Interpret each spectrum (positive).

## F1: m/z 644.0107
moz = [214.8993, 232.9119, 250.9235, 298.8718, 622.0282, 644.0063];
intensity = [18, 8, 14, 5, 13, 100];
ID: Likely inorganic or metal-containing ion. tR 578 s.

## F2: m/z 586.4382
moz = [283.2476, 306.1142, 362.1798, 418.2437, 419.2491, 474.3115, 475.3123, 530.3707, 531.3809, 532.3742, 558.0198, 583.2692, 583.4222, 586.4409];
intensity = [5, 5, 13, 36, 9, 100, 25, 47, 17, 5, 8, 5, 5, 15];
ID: Ion formula probably C36H61NO3P+. A better scan would help confirm this. tR 474 s.

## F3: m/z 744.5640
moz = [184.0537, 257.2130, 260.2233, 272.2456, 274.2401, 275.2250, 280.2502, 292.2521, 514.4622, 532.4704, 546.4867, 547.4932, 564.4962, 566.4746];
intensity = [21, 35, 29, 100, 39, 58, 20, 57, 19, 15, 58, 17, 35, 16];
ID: Ion formula probably C41H78NO10+. tR 381 s.

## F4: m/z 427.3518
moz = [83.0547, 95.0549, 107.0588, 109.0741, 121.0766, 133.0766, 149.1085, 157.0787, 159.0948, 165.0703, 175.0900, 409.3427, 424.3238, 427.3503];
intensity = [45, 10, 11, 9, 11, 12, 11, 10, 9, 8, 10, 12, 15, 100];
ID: Fragments with one fitting formula: 165.0703 C13H9+. Formula: undetermined. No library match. tR 411 s.

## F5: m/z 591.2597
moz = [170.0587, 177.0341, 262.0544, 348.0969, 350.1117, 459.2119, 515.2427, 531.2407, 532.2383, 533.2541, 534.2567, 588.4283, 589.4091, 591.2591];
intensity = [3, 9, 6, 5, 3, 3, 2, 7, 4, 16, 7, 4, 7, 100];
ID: Formula: undetermined. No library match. tR 385 s.

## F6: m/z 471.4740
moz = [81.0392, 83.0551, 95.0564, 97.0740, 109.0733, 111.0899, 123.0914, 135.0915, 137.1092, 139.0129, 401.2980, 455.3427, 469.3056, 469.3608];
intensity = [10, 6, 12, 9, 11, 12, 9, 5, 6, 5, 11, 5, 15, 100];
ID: Fragments with one fitting formula: 135.0915 C8H11N2+, 123.0914 C7H11N2+. Formula: undetermined. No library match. tR 421 s.

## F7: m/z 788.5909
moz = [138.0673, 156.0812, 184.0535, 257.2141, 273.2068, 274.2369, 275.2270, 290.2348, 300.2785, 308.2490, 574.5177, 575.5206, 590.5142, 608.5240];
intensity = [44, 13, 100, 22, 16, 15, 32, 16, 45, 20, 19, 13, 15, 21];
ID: Fragments with one fitting formula: 156.0812 C11H10N+. Formula: undetermined. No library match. tR 404 s.

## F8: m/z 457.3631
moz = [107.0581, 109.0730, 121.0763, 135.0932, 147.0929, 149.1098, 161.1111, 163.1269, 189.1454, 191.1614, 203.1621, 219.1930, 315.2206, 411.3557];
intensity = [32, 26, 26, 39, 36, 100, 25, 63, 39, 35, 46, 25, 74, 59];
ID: Precursor loses CH2O2 to 411.3557. Fragments with one fitting formula: 121.0763 C7H9N2+. Formula: undetermined. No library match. tR 355 s.

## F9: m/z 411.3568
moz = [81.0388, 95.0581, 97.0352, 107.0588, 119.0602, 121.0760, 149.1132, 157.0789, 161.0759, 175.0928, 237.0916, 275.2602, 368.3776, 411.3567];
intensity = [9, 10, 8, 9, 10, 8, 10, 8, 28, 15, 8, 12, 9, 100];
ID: Fragments with one fitting formula: 121.0760 C7H9N2+, 119.0602 C7H7N2+. Formula: undetermined. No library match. tR 471 s.

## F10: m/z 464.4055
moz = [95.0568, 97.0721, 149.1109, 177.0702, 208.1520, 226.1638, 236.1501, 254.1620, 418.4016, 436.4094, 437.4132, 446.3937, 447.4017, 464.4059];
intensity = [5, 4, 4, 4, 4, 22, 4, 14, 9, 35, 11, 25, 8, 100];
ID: Precursor loses H2O to 446.3937, CO to 436.4094. Formula: undetermined. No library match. tR 431 s.

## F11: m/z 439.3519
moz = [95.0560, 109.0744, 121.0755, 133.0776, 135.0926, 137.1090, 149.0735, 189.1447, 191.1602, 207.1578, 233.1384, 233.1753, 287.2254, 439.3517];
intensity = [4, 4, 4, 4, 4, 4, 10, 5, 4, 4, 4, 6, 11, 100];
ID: Fragments with one fitting formula: 121.0755 C7H9N2+. Formula: undetermined. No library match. tR 400 s.

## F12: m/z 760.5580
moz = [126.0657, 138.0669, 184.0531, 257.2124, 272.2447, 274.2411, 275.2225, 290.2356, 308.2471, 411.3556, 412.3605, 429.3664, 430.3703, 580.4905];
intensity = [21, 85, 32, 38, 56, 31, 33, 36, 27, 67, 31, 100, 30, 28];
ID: Formula: undetermined. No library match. tR 382 s.

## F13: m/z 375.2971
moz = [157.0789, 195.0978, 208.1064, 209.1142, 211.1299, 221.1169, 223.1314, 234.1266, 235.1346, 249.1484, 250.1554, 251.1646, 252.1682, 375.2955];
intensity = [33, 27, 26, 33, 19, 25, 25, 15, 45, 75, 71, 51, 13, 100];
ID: Formula: undetermined. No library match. tR 386 s.

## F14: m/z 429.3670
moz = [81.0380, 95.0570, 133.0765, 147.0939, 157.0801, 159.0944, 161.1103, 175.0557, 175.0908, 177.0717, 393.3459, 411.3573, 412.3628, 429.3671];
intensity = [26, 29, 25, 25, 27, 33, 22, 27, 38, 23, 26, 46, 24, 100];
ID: Precursor loses 2 H2O to 393.3459. Fragments with one fitting formula: 133.0765 C8H9N2+. Formula: undetermined. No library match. tR 423 s.

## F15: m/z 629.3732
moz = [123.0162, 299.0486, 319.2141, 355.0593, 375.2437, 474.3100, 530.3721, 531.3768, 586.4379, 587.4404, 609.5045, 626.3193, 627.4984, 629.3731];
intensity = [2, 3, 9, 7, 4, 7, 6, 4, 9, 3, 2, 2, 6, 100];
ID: Ion formula probably C38H55NaO4P+. This ion alone may not settle the call. tR 469 s.

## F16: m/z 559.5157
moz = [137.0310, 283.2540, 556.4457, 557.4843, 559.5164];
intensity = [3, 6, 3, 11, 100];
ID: Likely inorganic or metal-containing ion. A better scan would help confirm this. tR 523 s.

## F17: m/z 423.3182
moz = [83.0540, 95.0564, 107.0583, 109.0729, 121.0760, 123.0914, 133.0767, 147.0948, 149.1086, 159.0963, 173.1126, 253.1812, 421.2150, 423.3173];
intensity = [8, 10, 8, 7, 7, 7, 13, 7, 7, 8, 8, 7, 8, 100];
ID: Fragments with one fitting formula: 123.0914 C7H11N2+, 121.0760 C7H9N2+. Formula: undetermined. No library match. tR 413 s.

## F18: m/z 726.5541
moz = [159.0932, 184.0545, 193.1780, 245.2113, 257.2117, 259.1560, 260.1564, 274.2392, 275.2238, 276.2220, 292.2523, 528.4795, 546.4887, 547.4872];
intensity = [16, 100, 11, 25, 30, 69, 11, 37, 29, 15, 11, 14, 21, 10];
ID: Precursor loses C6H12O6 to 546.4887. Formula: undetermined. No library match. tR 389 s.

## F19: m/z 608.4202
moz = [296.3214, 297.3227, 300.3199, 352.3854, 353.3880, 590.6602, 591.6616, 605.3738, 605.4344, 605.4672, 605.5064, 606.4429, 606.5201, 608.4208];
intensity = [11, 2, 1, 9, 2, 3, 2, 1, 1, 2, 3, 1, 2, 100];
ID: Ion formula probably C36H60NNaO3P+. This ion alone may not settle the call. tR 474 s.

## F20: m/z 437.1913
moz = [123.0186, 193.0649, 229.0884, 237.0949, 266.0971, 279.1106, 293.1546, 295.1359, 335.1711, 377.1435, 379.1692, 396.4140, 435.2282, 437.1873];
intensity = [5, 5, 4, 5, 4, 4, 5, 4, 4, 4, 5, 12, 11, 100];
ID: Ion formula probably C25H29N2O3S+. A better scan would help confirm this. tR 525 s.
Peak assignments: 123.0186 C5H3N2O2+; 237.0949 C13H17O2S+; 266.0971 C14H18O3S+•; 293.1546 C20H21O2+; 295.1359 C16H23O3S+; 335.1711 C22H25NS+•; 377.1435 C23H23NO2S+•; 437.1873 C25H29N2O3S+ (precursor)

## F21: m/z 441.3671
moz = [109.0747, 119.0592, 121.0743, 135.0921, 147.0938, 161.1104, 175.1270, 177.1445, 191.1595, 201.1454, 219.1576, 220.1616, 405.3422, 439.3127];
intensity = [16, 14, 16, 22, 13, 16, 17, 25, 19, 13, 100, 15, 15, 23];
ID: Fragments with one fitting formula: 135.0921 C8H11N2+. Formula: undetermined. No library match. tR 375 s.

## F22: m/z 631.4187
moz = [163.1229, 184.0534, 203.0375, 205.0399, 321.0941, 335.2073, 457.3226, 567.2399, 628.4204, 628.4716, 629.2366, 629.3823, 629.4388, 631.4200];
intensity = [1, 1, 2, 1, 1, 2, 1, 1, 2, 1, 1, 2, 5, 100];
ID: Ion formula probably C35H60NaO8+. A better scan would help confirm this. tR 371 s.

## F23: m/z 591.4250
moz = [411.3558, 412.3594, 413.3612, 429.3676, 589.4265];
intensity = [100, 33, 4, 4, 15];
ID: Ion formula probably C35H59O7+. A better scan would help confirm this. Some main peaks are unassigned, so the spectrum may be mixed. tR 360 s.

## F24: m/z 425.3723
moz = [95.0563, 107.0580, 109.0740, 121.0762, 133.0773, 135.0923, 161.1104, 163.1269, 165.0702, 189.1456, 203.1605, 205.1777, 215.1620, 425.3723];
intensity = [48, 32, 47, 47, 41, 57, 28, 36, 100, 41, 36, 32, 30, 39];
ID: Fragments with one fitting formula: 165.0702 C13H9+, 121.0762 C7H9N2+. Formula: undetermined. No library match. tR 439 s.

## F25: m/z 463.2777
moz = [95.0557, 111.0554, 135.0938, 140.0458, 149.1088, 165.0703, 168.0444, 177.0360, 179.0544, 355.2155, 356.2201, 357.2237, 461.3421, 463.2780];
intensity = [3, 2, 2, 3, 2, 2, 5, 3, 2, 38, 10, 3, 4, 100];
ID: Fragments with one fitting formula: 165.0703 C13H9+, 140.0458 C5H6N3O2+. Formula: undetermined. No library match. tR 378 s.

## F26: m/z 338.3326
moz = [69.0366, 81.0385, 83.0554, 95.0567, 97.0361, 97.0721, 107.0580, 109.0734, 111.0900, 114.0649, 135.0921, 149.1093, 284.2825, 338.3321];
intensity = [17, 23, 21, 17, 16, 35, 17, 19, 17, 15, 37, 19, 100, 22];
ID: Fragments with one fitting formula: 135.0921 C8H11N2+. Formula: undetermined. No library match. tR 412 s.

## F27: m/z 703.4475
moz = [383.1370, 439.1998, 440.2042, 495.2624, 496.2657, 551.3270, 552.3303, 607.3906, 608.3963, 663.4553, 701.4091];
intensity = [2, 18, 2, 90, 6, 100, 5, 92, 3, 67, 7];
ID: Ion formula probably C42H65NaO5P+. tR 508 s.
Peak assignments: 439.1998 C24H33NaO4P+; 495.2624 C28H41NaO4P+; 663.4553 C42H64O4P+ (HNaO lost)

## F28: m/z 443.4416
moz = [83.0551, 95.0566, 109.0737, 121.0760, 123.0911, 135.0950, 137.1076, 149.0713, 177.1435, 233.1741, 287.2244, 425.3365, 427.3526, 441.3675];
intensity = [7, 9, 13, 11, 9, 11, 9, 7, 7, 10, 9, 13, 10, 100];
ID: Fragments with one fitting formula: 137.1076 C8H13N2+, 121.0760 C7H9N2+. Formula: undetermined. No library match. tR 391 s.

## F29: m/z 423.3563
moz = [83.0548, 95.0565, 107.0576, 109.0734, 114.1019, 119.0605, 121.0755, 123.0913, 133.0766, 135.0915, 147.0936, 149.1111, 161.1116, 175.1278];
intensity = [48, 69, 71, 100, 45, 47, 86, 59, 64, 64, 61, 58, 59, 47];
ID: Fragments with one fitting formula: 135.0915 C8H11N2+, 123.0913 C7H11N2+, 119.0605 C7H7N2+. Formula: undetermined. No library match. tR 409 s.

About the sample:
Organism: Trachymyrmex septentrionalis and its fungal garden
Mass spectrometer: impact HD
Material: fungus garden
Latitude and longitude as deposited: 35.86 N, 78.76 W
Extract: dichloromethane:methanol 2:1
Title: Trachymyrmex septentrionalis fungus gardens - NJ2017-NC2019
Tags: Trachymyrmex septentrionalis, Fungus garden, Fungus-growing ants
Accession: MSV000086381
